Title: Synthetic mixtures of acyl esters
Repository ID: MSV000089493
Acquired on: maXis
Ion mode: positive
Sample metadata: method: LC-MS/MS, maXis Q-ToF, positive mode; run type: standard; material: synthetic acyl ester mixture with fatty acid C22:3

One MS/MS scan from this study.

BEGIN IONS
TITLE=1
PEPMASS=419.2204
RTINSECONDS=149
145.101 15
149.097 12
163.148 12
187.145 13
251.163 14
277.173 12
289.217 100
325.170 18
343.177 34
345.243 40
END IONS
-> Ion formula probably C22H36KO5+. This ion alone may not settle the call.
